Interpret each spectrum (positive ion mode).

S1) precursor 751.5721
568.506 18 C36H67NNaO2+
692.497 27 C38H72NNaO6P+ (loss of C3H9N)
751.571 100 C41H81N2NaO6P+ precursor
Assignment: Lipid SM 36:2;O2 (C41H81N2O6P, [M+Na]+); chains and positions are not fixed. Confidence 0.96. tR 360 s.

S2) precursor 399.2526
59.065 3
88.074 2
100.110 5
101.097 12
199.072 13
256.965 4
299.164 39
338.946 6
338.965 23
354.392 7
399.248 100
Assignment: Tentative composition C18H40O7P+. This scan alone may not settle the call. tR 301 s.

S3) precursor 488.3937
127.111 7
147.024 4
327.254 100 C19H35O4+
362.114 3
417.157 12
418.165 29
471.324 3
488.400 47 C27H54NO6+ precursor
Assignment: Tentative composition C27H54NO6+. tR 305 s.

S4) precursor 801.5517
203.143 8 C14H19O+
219.174 100 C15H23O+
728.463 8 C44H62N3O6+ (loss of C4H11N)
784.523 36 C48H70N3O6+ (loss of NH3)
801.549 58 C48H73N4O6+ precursor
Assignment: [M+NH4]+ of C48H69N3O6; best candidate, uncertain: Irganox 3114, CC(C)(C)c1cc(Cn2c(=O)n(Cc3cc(C(C)(C)C)c(O)c(C(C)(C)C)c3)c(=O)n(Cc3cc(C(C)(C)C)c(O)c(C(C)(C)C)c3)c2=O)cc(C(C)(C)C)c1O. Class: Benzene and substituted derivatives. Confidence 0.66. tR 335 s.
Structure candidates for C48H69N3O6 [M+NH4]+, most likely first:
  Irganox 3114, CC(C)(C)c1cc(Cn2c(=O)n(Cc3cc(C(C)(C)C)c(O)c(C(C)(C)C)c3)c(=O)n(Cc3cc(C(C)(C)C)c(O)c(C(C)(C)C)c3)c2=O)cc(C(C)(C)C)c1O: 0.66
  not listed: 0.34

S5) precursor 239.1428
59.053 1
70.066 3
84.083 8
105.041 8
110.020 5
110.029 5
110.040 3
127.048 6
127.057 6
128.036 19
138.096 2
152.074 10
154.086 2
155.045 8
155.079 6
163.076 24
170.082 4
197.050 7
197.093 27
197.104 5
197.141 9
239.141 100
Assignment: No confident formula. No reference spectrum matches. tR 300 s.

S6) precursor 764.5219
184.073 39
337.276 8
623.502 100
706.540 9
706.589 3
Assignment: Ion formula C43H75NO8P+; adduct and structure open. tR 360 s.

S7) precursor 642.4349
105.071 12 C8H9+
505.359 7
519.326 3
625.320 14
625.409 100 C38H57O7+ (loss of NH3)
642.436 53 C38H60NO7+ precursor
Assignment: Tentative composition C38H60NO7+. Confidence 0.51. tR 296 s.
Structure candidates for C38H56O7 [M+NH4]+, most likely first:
  CCCCCCCCCCCCCCCC(=O)OCC(O)C1OC(c2ccc(C)cc2)OC2COC(c3ccc(C)cc3)OC21 (in silico): 0.10
  not listed: 0.90

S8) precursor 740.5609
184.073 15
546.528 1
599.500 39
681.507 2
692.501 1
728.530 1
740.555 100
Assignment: Tentative composition C42H79NO7P+. This scan alone may not settle the call. tR 357 s.

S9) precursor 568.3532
327.077 11 C18H16O4P+
383.143 17 C22H24O4P+
439.205 49 C26H32O4P+
495.265 38 C30H40O4P+ (loss of C4H11N)
551.327 100 C34H48O4P+ (loss of NH3)
568.360 8 C34H51NO4P+ precursor
Assignment: Ion C34H51NO4P+, likely [M+NH4]+ of C34H47O4P; structure open. Confidence 0.90. tR 337 s.
Structure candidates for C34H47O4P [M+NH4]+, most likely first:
  bis(2,4-ditert-butylphenyl) phenyl phosphate, CC(C)(C)c1ccc(OP(=O)(Oc2ccccc2)Oc2ccc(C(C)(C)C)cc2C(C)(C)C)c(C(C)(C)C)c1: 0.22
  CC(C)(C)c1ccc(OP(=O)(Oc2ccc(C(C)(C)C)cc2)Oc2ccc(C(C)(C)C)cc2C(C)(C)C)cc1 (in silico): 0.12
  not listed: 0.66

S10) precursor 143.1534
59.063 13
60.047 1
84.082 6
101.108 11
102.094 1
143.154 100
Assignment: Ion C8H19N2+, likely [M+H]+ of C8H18N2; structure open. tR 298 s.

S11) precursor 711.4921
59.063 11
528.475 62
652.468 100 C41H64O6+•
Assignment: Tentative composition C42H67N2O7+. This ion alone may not settle the call. Confidence 0.65. tR 322 s.

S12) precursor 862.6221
184.070 4
264.268 27 C18H34N+
282.284 4
502.499 10 C34H64NO+
520.509 89 C34H66NO2+
538.520 15 C34H68NO3+
677.546 5
682.556 6
745.551 5
780.554 3
782.562 10 C40H80NO13+ (loss of C6H8)
783.032 4
802.550 3
804.551 20 C42H78NO13+ (loss of C4H10)
844.614 94 C46H86NO12+ (loss of H2O)
862.622 100 C46H88NO13+ precursor
Assignment: Tentatively the lipid Hex2Cer 34:1;O2 (C46H87NO13, [M+H]+). Confidence 0.66. tR 353 s.

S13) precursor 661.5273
264.268 11 C18H34N+
280.262 4
502.499 43 C34H64NO+
520.508 100 C34H66NO2+
600.464 3
643.512 11
661.525 73 C36H74N2O6P+ precursor
Assignment: Likely the lipid PE-Cer 34:1;O2 (C36H73N2O6P, [M+H]+). Confidence 0.73. tR 354 s.

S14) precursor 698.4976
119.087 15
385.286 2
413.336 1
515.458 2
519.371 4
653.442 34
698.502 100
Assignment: Mass differences fit C2H7N to 653.442. By mass alone: 119.087 C9H11+. No confident formula. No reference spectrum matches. tR 322 s.

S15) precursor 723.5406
540.475 22
664.467 31 C36H68NNaO6P+ (loss of C3H9N)
723.541 100 C39H77N2NaO6P+ precursor
Assignment: Tentatively the lipid SM 34:2;O2 (C39H77N2O6P, [M+Na]+). Confidence 0.55. tR 313 s.

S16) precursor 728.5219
146.981 3 C2H5NaO4P+
184.073 2
441.242 1
523.475 5 C33H63O4+
545.449 11
587.498 1
669.442 15
669.508 1
726.198 1
728.518 100 C38H76NNaO8P+ precursor
Assignment: Tentative composition C38H76NNaO8P+. Confidence 0.75. tR 357 s.

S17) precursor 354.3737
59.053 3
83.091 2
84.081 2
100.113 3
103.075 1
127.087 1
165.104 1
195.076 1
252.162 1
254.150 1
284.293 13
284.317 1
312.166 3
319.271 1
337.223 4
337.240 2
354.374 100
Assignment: By mass alone: 127.087 C6H11N2O+, 100.113 C6H14N+, 84.081 C5H10N+. No confident formula. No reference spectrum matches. tR 301 s.

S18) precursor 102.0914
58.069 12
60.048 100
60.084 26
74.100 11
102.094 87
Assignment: Tentative composition C5H12NO+. tR 311 s.

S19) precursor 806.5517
184.073 21 C5H15NO4P+
222.090 1 C8H17NO4P+
341.125 1
354.131 1 C13H25NO8P+
537.352 1
550.343 2
606.411 1
621.439 2
639.313 2
650.435 2
660.455 2
661.468 31
662.475 1 C35H69NO8P+
665.473 2 C35H70O9P+
676.457 2 C35H67NO9P+
690.483 1
706.466 3 C36H69NO10P+
724.547 8 C38H79NO9P+ (loss of C4H2O2)
748.548 8 C40H79NO9P+ (loss of C2H2O2)
748.594 1
760.546 3 C41H79NO9P+ (loss of CH2O2)
806.553 100 C42H81NO11P+ precursor
Assignment: Tentative composition C42H81NO11P+. Confidence 0.51. tR 317 s.

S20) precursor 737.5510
554.493 16
678.481 24 C37H70NNaO6P+ (loss of C3H9N)
737.557 100 C40H79N2NaO6P+ precursor
Assignment: Ion C40H79N2NaO6P+, likely [M+Na]+ of C40H79N2O6P; structure open. Confidence 0.96. tR 337 s.

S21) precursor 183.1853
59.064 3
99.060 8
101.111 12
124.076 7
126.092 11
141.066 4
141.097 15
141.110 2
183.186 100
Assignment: No confident formula. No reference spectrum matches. tR 300 s.

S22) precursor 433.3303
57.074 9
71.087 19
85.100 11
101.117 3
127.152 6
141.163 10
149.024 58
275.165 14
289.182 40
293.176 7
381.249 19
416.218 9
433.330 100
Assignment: Ion formula C27H45O4+; adduct and structure open. This scan alone may not settle the call. tR 311 s.

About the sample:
Organism: Homo sapiens
Material: plasma
Clinical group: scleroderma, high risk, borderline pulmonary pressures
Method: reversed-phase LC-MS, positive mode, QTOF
Treatment: peak exercise
Title: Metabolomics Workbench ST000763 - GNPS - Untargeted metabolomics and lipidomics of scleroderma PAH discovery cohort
